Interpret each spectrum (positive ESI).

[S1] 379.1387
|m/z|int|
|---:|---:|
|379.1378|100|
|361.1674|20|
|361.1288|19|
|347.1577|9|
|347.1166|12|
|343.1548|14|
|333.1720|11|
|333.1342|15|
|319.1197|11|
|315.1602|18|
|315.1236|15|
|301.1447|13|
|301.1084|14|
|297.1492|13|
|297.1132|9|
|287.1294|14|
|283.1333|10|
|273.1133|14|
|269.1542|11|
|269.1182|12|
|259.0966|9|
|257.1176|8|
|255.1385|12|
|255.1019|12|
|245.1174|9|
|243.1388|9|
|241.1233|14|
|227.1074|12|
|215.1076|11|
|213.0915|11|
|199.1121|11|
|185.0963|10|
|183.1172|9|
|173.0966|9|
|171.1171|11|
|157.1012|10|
The ion is C19H23O8+. Confidence 0.98. Observed at 5.4 min.
Fragment ions: m/z 379.1378 C19H23O8+ (precursor); m/z 361.1288 C19H21O7+ loss of H2O; m/z 333.1342 C18H21O6+ loss of CH2O2; m/z 315.1236 C18H19O5+ loss of CH2O2 + H2O; m/z 301.1447 C18H21O4+ loss of CH2O4; m/z 301.1084 C17H17O5+ loss of C2H6O3; m/z 297.1132 C18H17O4+ loss of CH6O4; m/z 283.1333 C18H19O3+ loss of CH4O5; m/z 273.1133 C16H17O4+; m/z 269.1182 C17H17O3+; m/z 259.0966 C15H15O4+; m/z 257.1176 C16H17O3+; m/z 255.1385 C17H19O2+; m/z 255.1019 C16H15O3+; m/z 245.1174 C15H17O3+; m/z 243.1388 C16H19O2+; m/z 241.1233 C16H17O2+; m/z 227.1074 C15H15O2+; m/z 215.1076 C14H15O2+; m/z 213.0915 C14H13O2+; m/z 199.1121 C14H15O+; m/z 185.0963 C13H13O+; m/z 183.1172 C14H15+; m/z 173.0966 C12H13O+; m/z 171.1171 C13H15+; m/z 157.1012 C12H13+

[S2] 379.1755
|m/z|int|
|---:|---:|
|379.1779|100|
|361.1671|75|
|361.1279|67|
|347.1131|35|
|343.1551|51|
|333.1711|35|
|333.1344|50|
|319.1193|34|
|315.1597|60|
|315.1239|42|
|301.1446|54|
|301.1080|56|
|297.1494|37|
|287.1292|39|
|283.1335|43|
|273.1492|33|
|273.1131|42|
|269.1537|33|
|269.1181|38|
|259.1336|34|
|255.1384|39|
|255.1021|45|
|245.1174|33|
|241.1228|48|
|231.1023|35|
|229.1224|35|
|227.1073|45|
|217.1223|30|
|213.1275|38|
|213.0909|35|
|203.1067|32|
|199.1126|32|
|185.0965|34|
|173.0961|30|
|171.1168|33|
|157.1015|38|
C20H27O7+; most likely C20H26O7 as [M+H]+. No structure assigned. Confidence 0.93. Observed at 5.6 min.
Fragment ions: m/z 379.1779 C20H27O7+ (precursor); m/z 343.1551 C20H23O5+ loss of 2 H2O; m/z 333.1711 C19H25O5+ loss of CH2O2; m/z 333.1344 C18H21O6+ loss of C2H6O; m/z 315.1597 C19H23O4+ loss of CH2O2 + H2O; m/z 315.1239 C18H19O5+ loss of C2H8O2; m/z 301.1446 C18H21O4+ loss of C2H6O3; m/z 301.1080 C17H17O5+ loss of C3H10O2; m/z 297.1494 C19H21O3+ loss of CH6O4; m/z 287.1292 C17H19O4+ loss of C3H8O3; m/z 283.1335 C18H19O3+ loss of C2H8O4; m/z 273.1492 C17H21O3+; m/z 273.1131 C16H17O4+; m/z 269.1537 C18H21O2+; m/z 269.1181 C17H17O3+; m/z 259.1336 C16H19O3+; m/z 255.1384 C17H19O2+; m/z 245.1174 C15H17O3+; m/z 241.1228 C16H17O2+; m/z 231.1023 C14H15O3+; m/z 229.1224 C15H17O2+; m/z 227.1073 C15H15O2+; m/z 217.1223 C14H17O2+; m/z 213.1275 C15H17O+; m/z 213.0909 C14H13O2+; m/z 203.1067 C13H15O2+; m/z 199.1126 C14H15O+; m/z 185.0965 C13H13O+; m/z 173.0961 C12H13O+; m/z 171.1168 C13H15+; m/z 157.1015 C12H13+

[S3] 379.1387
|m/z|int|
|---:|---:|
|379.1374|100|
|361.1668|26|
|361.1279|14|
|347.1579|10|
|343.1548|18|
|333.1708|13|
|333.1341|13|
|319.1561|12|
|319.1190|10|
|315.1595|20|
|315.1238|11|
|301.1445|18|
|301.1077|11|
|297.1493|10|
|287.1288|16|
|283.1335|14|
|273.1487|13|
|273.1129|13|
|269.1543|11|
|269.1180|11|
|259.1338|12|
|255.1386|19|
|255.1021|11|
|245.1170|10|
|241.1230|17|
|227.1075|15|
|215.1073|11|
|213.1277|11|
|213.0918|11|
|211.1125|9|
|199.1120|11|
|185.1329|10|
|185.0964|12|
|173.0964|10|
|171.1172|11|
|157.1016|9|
Ion formula probably C19H23O8+. Confidence 0.81. Observed at 5.9 min.
Fragment ions: m/z 379.1374 C19H23O8+ (precursor); m/z 361.1279 C19H21O7+ loss of H2O; m/z 333.1341 C18H21O6+ loss of CH2O2; m/z 319.1190 C17H19O6+ loss of C2H4O2; m/z 315.1238 C18H19O5+ loss of CH2O2 + H2O; m/z 301.1445 C18H21O4+ loss of CH2O4; m/z 301.1077 C17H17O5+ loss of C2H6O3; m/z 287.1288 C17H19O4+ loss of C2H4O4; m/z 283.1335 C18H19O3+ loss of CH4O5; m/z 273.1487 C17H21O3+; m/z 273.1129 C16H17O4+; m/z 269.1180 C17H17O3+; m/z 259.1338 C16H19O3+; m/z 255.1386 C17H19O2+; m/z 255.1021 C16H15O3+; m/z 245.1170 C15H17O3+; m/z 241.1230 C16H17O2+; m/z 227.1075 C15H15O2+; m/z 215.1073 C14H15O2+; m/z 213.1277 C15H17O+; m/z 213.0918 C14H13O2+; m/z 211.1125 C15H15O+; m/z 199.1120 C14H15O+; m/z 185.1329 C14H17+; m/z 185.0964 C13H13O+; m/z 173.0964 C12H13O+; m/z 171.1172 C13H15+; m/z 157.1016 C12H13+

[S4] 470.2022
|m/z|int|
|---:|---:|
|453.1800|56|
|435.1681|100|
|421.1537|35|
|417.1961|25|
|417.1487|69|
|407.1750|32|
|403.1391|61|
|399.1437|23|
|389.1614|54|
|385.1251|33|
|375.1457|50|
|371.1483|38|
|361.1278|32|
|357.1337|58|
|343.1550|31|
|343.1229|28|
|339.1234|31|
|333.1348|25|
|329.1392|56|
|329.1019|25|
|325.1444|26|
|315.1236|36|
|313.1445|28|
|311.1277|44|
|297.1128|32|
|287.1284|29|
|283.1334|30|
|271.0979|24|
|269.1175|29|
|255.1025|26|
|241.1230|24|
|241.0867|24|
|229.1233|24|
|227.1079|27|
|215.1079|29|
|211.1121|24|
C22H32NO10+; most likely C22H28O10 as [M+NH4]+. No structure assigned. Confidence 0.95. Observed at 5.5 min.
Fragment ions: m/z 403.1391 C21H23O8+ loss of CH9NO2; m/z 399.1437 C22H23O7+ loss of H9NO3; m/z 371.1483 C21H23O6+ loss of CH9NO4; m/z 361.1278 C19H21O7+; m/z 357.1337 C20H21O6+; m/z 343.1550 C20H23O5+; m/z 339.1234 C20H19O5+; m/z 333.1348 C18H21O6+; m/z 329.1392 C19H21O5+; m/z 325.1444 C20H21O4+; m/z 313.1445 C19H21O4+; m/z 311.1277 C19H19O4+; m/z 287.1284 C17H19O4+; m/z 255.1025 C16H15O3+; m/z 241.1230 C16H17O2+; m/z 241.0867 C15H13O3+; m/z 229.1233 C15H17O2+; m/z 227.1079 C15H15O2+; m/z 215.1079 C14H15O2+; m/z 211.1121 C15H15O+

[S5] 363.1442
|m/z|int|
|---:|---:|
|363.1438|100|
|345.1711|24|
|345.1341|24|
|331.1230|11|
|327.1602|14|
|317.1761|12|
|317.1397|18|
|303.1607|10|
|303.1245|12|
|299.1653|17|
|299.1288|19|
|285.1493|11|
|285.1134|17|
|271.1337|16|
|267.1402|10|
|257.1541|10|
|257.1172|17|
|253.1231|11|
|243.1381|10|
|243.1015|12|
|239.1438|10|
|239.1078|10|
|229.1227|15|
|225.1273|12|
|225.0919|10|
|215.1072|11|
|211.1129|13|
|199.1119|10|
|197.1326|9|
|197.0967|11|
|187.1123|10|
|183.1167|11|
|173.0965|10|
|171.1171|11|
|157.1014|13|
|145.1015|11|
C19H23O7+; most likely C19H22O7 as [M+H]+. No structure assigned. Confidence 0.88. Observed at 5.7 min.
Fragment ions: m/z 363.1438 C19H23O7+ (precursor); m/z 345.1341 C19H21O6+ loss of H2O; m/z 317.1397 C18H21O5+ loss of CH2O2; m/z 299.1288 C18H19O4+ loss of CH2O2 + H2O; m/z 285.1493 C18H21O3+ loss of CH2O4; m/z 285.1134 C17H17O4+ loss of C2H6O3; m/z 271.1337 C17H19O3+ loss of C2H4O4; m/z 257.1541 C17H21O2+; m/z 257.1172 C16H17O3+; m/z 253.1231 C17H17O2+; m/z 243.1381 C16H19O2+; m/z 243.1015 C15H15O3+; m/z 239.1438 C17H19O+; m/z 239.1078 C16H15O2+; m/z 229.1227 C15H17O2+; m/z 225.1273 C16H17O+; m/z 225.0919 C15H13O2+; m/z 215.1072 C14H15O2+; m/z 211.1129 C15H15O+; m/z 199.1119 C14H15O+; m/z 197.1326 C15H17+; m/z 197.0967 C14H13O+; m/z 187.1123 C13H15O+; m/z 183.1167 C14H15+; m/z 173.0965 C12H13O+; m/z 171.1171 C13H15+; m/z 157.1014 C12H13+; m/z 145.1015 C11H13+

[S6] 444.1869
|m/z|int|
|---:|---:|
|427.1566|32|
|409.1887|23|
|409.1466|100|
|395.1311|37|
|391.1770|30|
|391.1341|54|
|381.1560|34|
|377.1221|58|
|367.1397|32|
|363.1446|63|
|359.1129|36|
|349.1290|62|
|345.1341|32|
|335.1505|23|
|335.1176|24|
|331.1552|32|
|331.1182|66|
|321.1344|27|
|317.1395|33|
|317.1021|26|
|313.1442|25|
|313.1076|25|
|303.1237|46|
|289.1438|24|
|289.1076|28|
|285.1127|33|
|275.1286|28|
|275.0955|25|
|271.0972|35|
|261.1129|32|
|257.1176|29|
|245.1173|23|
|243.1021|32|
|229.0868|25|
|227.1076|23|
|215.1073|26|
C20H30NO10+; most likely C20H26O10 as [M+NH4]+. No structure assigned. Confidence 0.96. Observed at 5.7 min.
Fragment ions: m/z 381.1560 C19H25O8+ loss of CH5NO2; m/z 367.1397 C18H23O8+ loss of C2H7NO2; m/z 363.1446 C19H23O7+ loss of CH7NO3; m/z 359.1129 C19H19O7+ loss of CH11NO3; m/z 349.1290 C18H21O7+ loss of C2H9NO3; m/z 345.1341 C19H21O6+ loss of CH9NO4; m/z 335.1505 C18H23O6+; m/z 331.1552 C19H23O5+; m/z 331.1182 C18H19O6+; m/z 321.1344 C17H21O6+; m/z 317.1395 C18H21O5+; m/z 317.1021 C17H17O6+; m/z 313.1442 C19H21O4+; m/z 313.1076 C18H17O5+; m/z 303.1237 C17H19O5+; m/z 289.1438 C17H21O4+; m/z 285.1127 C17H17O4+; m/z 275.1286 C16H19O4+; m/z 261.1129 C15H17O4+; m/z 245.1173 C15H17O3+; m/z 243.1021 C15H15O3+; m/z 229.0868 C14H13O3+; m/z 227.1076 C15H15O2+; m/z 215.1073 C14H15O2+

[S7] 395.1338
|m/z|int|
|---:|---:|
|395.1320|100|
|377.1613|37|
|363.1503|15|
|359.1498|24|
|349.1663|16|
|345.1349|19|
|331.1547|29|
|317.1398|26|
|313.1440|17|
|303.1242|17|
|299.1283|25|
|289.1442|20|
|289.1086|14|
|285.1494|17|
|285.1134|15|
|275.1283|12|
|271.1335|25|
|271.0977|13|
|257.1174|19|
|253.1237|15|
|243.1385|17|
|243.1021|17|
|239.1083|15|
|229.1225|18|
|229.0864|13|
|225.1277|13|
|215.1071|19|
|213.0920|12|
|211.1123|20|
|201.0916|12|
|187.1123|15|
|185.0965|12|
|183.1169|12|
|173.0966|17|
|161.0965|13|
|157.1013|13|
C19H23O9+; most likely C19H22O9 as [M+H]+. No structure assigned. A better scan would help confirm this. Confidence 0.88. Observed at 5.7 min.
Fragment ions: m/z 395.1320 C19H23O9+ (precursor); m/z 317.1398 C18H21O5+ loss of CH2O4; m/z 299.1283 C18H19O4+ loss of CH4O5; m/z 289.1442 C17H21O4+; m/z 285.1134 C17H17O4+; m/z 275.1283 C16H19O4+; m/z 271.1335 C17H19O3+; m/z 271.0977 C16H15O4+; m/z 257.1174 C16H17O3+; m/z 243.1385 C16H19O2+; m/z 243.1021 C15H15O3+; m/z 229.1225 C15H17O2+; m/z 229.0864 C14H13O3+; m/z 225.1277 C16H17O+; m/z 215.1071 C14H15O2+; m/z 213.0920 C14H13O2+; m/z 211.1123 C15H15O+; m/z 201.0916 C13H13O2+; m/z 187.1123 C13H15O+; m/z 185.0965 C13H13O+; m/z 183.1169 C14H15+; m/z 173.0966 C12H13O+; m/z 161.0965 C11H13O+; m/z 157.1013 C12H13+

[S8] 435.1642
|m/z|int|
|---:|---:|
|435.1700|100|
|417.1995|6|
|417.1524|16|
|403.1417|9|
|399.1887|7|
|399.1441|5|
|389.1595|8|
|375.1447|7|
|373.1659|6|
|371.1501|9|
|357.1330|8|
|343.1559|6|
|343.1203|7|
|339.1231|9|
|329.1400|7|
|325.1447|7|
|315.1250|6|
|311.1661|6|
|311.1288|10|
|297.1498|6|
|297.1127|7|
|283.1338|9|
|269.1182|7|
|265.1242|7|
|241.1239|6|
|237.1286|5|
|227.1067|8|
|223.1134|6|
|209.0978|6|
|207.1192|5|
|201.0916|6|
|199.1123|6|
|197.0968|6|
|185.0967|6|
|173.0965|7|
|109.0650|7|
Reads as metal adduct ion. Confidence 0.58. Observed at 5.6 min.

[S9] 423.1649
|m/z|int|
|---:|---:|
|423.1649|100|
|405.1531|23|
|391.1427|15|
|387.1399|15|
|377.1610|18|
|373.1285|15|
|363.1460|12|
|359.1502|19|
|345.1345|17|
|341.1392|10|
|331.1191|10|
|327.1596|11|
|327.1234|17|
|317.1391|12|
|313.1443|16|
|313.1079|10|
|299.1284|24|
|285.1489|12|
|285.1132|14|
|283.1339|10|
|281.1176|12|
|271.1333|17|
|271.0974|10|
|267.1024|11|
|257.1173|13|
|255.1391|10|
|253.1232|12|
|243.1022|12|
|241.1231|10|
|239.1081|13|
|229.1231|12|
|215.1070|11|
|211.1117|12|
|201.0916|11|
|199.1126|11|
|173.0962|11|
C21H27O9+; most likely C21H26O9 as [M+H]+. No structure assigned. Class: Prenol lipids. Confidence 0.84. Observed at 5.6 min.
Fragment ions: m/z 423.1649 C21H27O9+ (precursor); m/z 377.1610 C20H25O7+ loss of CH2O2; m/z 373.1285 C20H21O7+ loss of CH6O2; m/z 359.1502 C20H23O6+ loss of CH2O2 + H2O; m/z 345.1345 C19H21O6+ loss of C2H6O3; m/z 341.1392 C20H21O5+ loss of CH6O4; m/z 331.1191 C18H19O6+ loss of C3H8O3; m/z 327.1596 C20H23O4+ loss of CH4O5; m/z 327.1234 C19H19O5+ loss of C2H8O4; m/z 317.1391 C18H21O5+; m/z 313.1443 C19H21O4+; m/z 313.1079 C18H17O5+; m/z 299.1284 C18H19O4+; m/z 285.1489 C18H21O3+; m/z 285.1132 C17H17O4+; m/z 283.1339 C18H19O3+; m/z 281.1176 C18H17O3+; m/z 271.1333 C17H19O3+; m/z 271.0974 C16H15O4+; m/z 257.1173 C16H17O3+; m/z 255.1391 C17H19O2+; m/z 253.1232 C17H17O2+; m/z 243.1022 C15H15O3+; m/z 241.1231 C16H17O2+; m/z 229.1231 C15H17O2+; m/z 215.1070 C14H15O2+; m/z 211.1117 C15H15O+; m/z 201.0916 C13H13O2+; m/z 199.1126 C14H15O+; m/z 173.0962 C12H13O+

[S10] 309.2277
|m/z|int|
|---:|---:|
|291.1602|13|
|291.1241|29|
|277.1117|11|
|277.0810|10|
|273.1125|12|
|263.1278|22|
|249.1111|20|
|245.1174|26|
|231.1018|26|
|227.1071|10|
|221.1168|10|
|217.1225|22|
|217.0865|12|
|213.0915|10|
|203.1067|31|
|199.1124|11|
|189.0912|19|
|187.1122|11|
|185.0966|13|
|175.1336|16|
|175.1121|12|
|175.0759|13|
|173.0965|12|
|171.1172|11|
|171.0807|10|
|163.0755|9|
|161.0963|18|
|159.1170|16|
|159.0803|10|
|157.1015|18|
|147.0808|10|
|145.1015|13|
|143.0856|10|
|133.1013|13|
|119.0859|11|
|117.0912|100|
C15H33O6+; most likely C15H32O6 as [M+H]+. No structure assigned. Some main peaks are unassigned, so the spectrum may be mixed. Observed at 5.5 min.

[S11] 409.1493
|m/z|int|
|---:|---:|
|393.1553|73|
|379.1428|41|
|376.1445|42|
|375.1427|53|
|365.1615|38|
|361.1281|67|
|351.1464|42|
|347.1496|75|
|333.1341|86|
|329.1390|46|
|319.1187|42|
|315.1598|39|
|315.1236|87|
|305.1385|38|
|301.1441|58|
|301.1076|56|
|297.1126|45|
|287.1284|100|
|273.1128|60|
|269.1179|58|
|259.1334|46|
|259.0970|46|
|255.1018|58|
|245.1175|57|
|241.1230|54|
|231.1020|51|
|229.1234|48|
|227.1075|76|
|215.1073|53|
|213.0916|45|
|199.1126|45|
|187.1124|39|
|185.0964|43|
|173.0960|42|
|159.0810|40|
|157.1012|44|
C20H25O9+; most likely C20H24O9 as [M+H]+. No structure assigned. Confidence 0.85. Observed at 5.5 min.
Fragment ions: m/z 361.1281 C19H21O7+ loss of CH4O2; m/z 347.1496 C19H23O6+ loss of CH2O3; m/z 333.1341 C18H21O6+ loss of C2H4O3; m/z 329.1390 C19H21O5+ loss of CH4O4; m/z 319.1187 C17H19O6+ loss of C3H6O3; m/z 315.1236 C18H19O5+ loss of C2H6O4; m/z 305.1385 C17H21O5+; m/z 301.1441 C18H21O4+; m/z 301.1076 C17H17O5+; m/z 297.1126 C18H17O4+; m/z 287.1284 C17H19O4+; m/z 273.1128 C16H17O4+; m/z 269.1179 C17H17O3+; m/z 259.1334 C16H19O3+; m/z 259.0970 C15H15O4+; m/z 255.1018 C16H15O3+; m/z 245.1175 C15H17O3+; m/z 241.1230 C16H17O2+; m/z 231.1020 C14H15O3+; m/z 229.1234 C15H17O2+; m/z 227.1075 C15H15O2+; m/z 215.1073 C14H15O2+; m/z 213.0916 C14H13O2+; m/z 199.1126 C14H15O+; m/z 187.1124 C13H15O+; m/z 185.0964 C13H13O+; m/z 173.0960 C12H13O+; m/z 159.0810 C11H11O+; m/z 157.1012 C12H13+

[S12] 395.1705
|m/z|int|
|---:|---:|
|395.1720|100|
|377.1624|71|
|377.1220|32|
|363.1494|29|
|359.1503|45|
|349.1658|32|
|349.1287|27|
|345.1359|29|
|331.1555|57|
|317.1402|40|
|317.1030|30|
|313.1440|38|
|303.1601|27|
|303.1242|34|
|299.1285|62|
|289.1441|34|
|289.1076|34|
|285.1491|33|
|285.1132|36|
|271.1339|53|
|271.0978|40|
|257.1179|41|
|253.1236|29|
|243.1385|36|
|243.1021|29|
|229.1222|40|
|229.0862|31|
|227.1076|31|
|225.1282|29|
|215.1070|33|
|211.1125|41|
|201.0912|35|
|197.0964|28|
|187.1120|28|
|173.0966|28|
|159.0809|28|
C20H27O8+; most likely C20H26O8 as [M+H]+. No structure assigned. Confidence 0.98. Observed at 5.5 min.
Fragment ions: m/z 395.1720 C20H27O8+ (precursor); m/z 359.1503 C20H23O6+ loss of 2 H2O; m/z 349.1658 C19H25O6+ loss of CH2O2; m/z 349.1287 C18H21O7+ loss of C2H6O; m/z 331.1555 C19H23O5+ loss of CH2O2 + H2O; m/z 317.1030 C17H17O6+ loss of C3H10O2; m/z 313.1440 C19H21O4+ loss of CH6O4; m/z 303.1601 C18H23O4+ loss of C2H4O4; m/z 303.1242 C17H19O5+ loss of C3H8O3; m/z 299.1285 C18H19O4+ loss of C2H8O4; m/z 289.1441 C17H21O4+; m/z 289.1076 C16H17O5+; m/z 285.1491 C18H21O3+; m/z 285.1132 C17H17O4+; m/z 271.1339 C17H19O3+; m/z 257.1179 C16H17O3+; m/z 253.1236 C17H17O2+; m/z 243.1385 C16H19O2+; m/z 243.1021 C15H15O3+; m/z 229.1222 C15H17O2+; m/z 229.0862 C14H13O3+; m/z 227.1076 C15H15O2+; m/z 225.1282 C16H17O+; m/z 215.1070 C14H15O2+; m/z 211.1125 C15H15O+; m/z 201.0912 C13H13O2+; m/z 197.0964 C14H13O+; m/z 187.1120 C13H15O+; m/z 173.0966 C12H13O+; m/z 159.0809 C11H11O+

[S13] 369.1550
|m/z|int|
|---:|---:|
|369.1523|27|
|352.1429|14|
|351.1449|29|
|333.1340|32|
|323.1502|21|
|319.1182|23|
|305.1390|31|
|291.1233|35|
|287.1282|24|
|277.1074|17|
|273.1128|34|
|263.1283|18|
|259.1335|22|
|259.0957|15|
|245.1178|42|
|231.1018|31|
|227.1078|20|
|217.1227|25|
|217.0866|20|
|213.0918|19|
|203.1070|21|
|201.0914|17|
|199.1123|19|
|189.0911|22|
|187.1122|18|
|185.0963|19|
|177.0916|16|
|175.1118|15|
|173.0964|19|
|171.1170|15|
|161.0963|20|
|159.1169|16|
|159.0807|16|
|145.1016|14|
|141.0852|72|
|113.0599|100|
C18H25O8+; most likely C18H24O8 as [M+H]+. No structure assigned. Confidence 0.83. Observed at 5.5 min.
Ranked candidates for C18H24O8 [M+H]+: CC1C(=O)OC2CC34C5OC(=O)C3(OC(O)C4C(C(C)(C)C)C5O)C21O: 0.06; 2-[3,5,7-tris(carboxymethyl)-1-adamantyl]acetic acid, O=C(O)CC12CC3(CC(=O)O)CC(CC(=O)O)(C1)CC(CC(=O)O)(C2)C3: 0.05; COC1C2OC(=O)C(C2(O)C(C)C)C2(O)C3OC3C3(CCC(=O)O3)C12C (in silico): 0.04; COC1OC(=O)C2(C)C(OC(C)=O)C34CC(=O)OC3(C)CCC4(O)C12C: 0.04; not listed: 0.81
Fragment ions: m/z 369.1523 C18H25O8+ (precursor); m/z 351.1449 C18H23O7+ loss of H2O; m/z 333.1340 C18H21O6+ loss of 2 H2O; m/z 323.1502 C17H23O6+ loss of CH2O2; m/z 319.1182 C17H19O6+ loss of CH6O2; m/z 305.1390 C17H21O5+ loss of CH2O2 + H2O; m/z 291.1233 C16H19O5+ loss of C2H6O3; m/z 287.1282 C17H19O4+ loss of CH6O4; m/z 277.1074 C15H17O5+ loss of C3H8O3; m/z 273.1128 C16H17O4+ loss of C2H8O4; m/z 263.1283 C15H19O4+; m/z 259.1335 C16H19O3+; m/z 245.1178 C15H17O3+; m/z 231.1018 C14H15O3+; m/z 227.1078 C15H15O2+; m/z 217.1227 C14H17O2+; m/z 217.0866 C13H13O3+; m/z 203.1070 C13H15O2+; m/z 201.0914 C13H13O2+; m/z 199.1123 C14H15O+; m/z 189.0911 C12H13O2+; m/z 187.1122 C13H15O+; m/z 185.0963 C13H13O+; m/z 177.0916 C11H13O2+; m/z 175.1118 C12H15O+; m/z 173.0964 C12H13O+; m/z 171.1170 C13H15+; m/z 161.0963 C11H13O+; m/z 159.1169 C12H15+; m/z 159.0807 C11H11O+; m/z 145.1016 C11H13+; m/z 113.0599 C6H9O2+

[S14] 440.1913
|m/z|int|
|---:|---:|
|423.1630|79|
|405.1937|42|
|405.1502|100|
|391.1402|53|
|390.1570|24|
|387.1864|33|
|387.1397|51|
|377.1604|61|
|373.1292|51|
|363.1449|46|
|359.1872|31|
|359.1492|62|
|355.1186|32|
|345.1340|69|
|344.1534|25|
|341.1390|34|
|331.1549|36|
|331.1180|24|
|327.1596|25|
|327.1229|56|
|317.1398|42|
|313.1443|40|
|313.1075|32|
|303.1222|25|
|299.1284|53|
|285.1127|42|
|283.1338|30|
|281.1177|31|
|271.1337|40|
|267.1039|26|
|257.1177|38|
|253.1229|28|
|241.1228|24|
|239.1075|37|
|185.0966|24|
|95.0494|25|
C21H30NO9+; most likely C21H26O9 as [M+NH4]+. No structure assigned. Confidence 0.96. Observed at 6.0 min.
Fragment ions: m/z 391.1402 C20H23O8+ loss of CH7NO; m/z 377.1604 C20H25O7+ loss of CH5NO2; m/z 373.1292 C20H21O7+ loss of CH9NO2; m/z 363.1449 C19H23O7+ loss of C2H7NO2; m/z 359.1492 C20H23O6+ loss of CH7NO3; m/z 355.1186 C20H19O6+ loss of CH11NO3; m/z 345.1340 C19H21O6+ loss of C2H9NO3; m/z 341.1390 C20H21O5+ loss of CH9NO4; m/z 331.1549 C19H23O5+; m/z 331.1180 C18H19O6+; m/z 327.1596 C20H23O4+; m/z 327.1229 C19H19O5+; m/z 317.1398 C18H21O5+; m/z 313.1443 C19H21O4+; m/z 313.1075 C18H17O5+; m/z 299.1284 C18H19O4+; m/z 283.1338 C18H19O3+; m/z 281.1177 C18H17O3+; m/z 271.1337 C17H19O3+; m/z 257.1177 C16H17O3+; m/z 241.1228 C16H17O2+; m/z 239.1075 C16H15O2+; m/z 185.0966 C13H13O+; m/z 95.0494 C6H7O+

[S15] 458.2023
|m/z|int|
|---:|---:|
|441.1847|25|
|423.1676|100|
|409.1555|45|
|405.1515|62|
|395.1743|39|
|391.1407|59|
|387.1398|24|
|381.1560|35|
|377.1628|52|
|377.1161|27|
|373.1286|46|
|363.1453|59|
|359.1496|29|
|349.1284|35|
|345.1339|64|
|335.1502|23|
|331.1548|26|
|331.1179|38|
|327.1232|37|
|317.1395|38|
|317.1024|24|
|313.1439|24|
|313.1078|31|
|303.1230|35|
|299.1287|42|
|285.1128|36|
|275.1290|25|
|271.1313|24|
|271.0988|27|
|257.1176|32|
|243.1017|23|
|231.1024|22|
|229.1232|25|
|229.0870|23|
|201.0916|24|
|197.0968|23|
C21H32NO10+; most likely C21H28O10 as [M+NH4]+. No structure assigned. Confidence 0.95. Observed at 5.8 min.
Fragment ions: m/z 381.1560 C19H25O8+ loss of C2H7NO2; m/z 373.1286 C20H21O7+ loss of CH11NO3; m/z 363.1453 C19H23O7+ loss of C2H9NO3; m/z 359.1496 C20H23O6+ loss of CH9NO4; m/z 349.1284 C18H21O7+; m/z 345.1339 C19H21O6+; m/z 335.1502 C18H23O6+; m/z 331.1548 C19H23O5+; m/z 331.1179 C18H19O6+; m/z 327.1232 C19H19O5+; m/z 317.1395 C18H21O5+; m/z 313.1439 C19H21O4+; m/z 313.1078 C18H17O5+; m/z 299.1287 C18H19O4+; m/z 275.1290 C16H19O4+; m/z 243.1017 C15H15O3+; m/z 231.1024 C14H15O3+; m/z 229.1232 C15H17O2+; m/z 229.0870 C14H13O3+; m/z 201.0916 C13H13O2+; m/z 197.0968 C14H13O+

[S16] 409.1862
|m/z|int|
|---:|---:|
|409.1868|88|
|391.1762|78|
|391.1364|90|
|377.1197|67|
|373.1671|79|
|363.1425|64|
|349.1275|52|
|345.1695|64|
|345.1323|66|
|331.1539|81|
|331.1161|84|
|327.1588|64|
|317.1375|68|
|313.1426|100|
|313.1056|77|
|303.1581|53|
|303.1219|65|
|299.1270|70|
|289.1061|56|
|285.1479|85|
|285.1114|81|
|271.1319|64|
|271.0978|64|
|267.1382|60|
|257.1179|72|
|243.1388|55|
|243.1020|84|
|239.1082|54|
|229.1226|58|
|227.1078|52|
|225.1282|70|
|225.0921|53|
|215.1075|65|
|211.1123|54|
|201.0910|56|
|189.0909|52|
C21H29O8+; most likely C21H28O8 as [M+H]+. No structure assigned. Observed at 5.8 min.

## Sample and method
Source given for the study: environmental samples
Mass spectrometer: Q Exactive
Study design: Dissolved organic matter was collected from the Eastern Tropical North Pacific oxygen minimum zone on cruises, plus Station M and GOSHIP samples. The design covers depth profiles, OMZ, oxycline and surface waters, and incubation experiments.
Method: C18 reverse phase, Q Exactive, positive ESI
Extract: solid phase extraction (PPL), methanol
Material: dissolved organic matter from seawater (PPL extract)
Data set: Lab ETNP 2017 and 2018
Accession: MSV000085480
